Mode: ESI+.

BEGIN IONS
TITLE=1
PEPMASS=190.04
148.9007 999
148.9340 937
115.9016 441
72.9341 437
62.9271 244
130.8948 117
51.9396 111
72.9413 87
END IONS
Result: Reads as inorganic or metal-containing ion. Retention 9.7 min.

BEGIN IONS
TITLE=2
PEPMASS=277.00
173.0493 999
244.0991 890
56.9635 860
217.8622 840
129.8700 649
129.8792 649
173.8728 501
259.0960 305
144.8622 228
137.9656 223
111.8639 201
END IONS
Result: Reads as inorganic or metal-containing ion. Retention 9.7 min.

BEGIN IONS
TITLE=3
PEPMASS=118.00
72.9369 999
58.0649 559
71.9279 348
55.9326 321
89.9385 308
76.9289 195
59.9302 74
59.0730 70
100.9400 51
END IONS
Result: Reads as inorganic or metal-containing ion. Retention 9.7 min.

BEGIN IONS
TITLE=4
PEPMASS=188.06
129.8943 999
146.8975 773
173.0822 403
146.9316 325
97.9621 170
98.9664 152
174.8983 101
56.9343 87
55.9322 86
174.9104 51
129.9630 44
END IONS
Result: Reads as inorganic or metal-containing ion. Retention 9.7 min.

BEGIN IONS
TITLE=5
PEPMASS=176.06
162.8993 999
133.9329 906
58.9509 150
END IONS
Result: Reads as inorganic or metal-containing ion. This scan alone may not settle the call. Retention 9.7 min.

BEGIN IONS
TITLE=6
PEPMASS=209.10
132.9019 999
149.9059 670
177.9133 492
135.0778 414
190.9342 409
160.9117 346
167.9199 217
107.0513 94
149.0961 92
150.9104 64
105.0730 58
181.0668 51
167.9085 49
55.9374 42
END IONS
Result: Reads as inorganic or metal-containing ion. Retention 9.7 min.

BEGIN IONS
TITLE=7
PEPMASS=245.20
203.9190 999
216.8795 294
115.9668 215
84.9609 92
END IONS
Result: Reads as inorganic or metal-containing ion. This scan alone may not settle the call. Retention 9.7 min.

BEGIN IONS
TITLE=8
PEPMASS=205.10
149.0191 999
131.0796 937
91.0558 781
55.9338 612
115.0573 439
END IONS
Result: Reads as inorganic or metal-containing ion. This scan alone may not settle the call. Retention 9.7 min.

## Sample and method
Organism: Mus musculus
Instrument: ABI Sciex 5600 TripleTOF
Study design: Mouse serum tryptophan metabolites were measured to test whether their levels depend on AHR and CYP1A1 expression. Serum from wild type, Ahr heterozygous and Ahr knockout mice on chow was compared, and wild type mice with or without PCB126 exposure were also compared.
Treatment: PCB126
Material: serum
Genotype: wild type
Sample: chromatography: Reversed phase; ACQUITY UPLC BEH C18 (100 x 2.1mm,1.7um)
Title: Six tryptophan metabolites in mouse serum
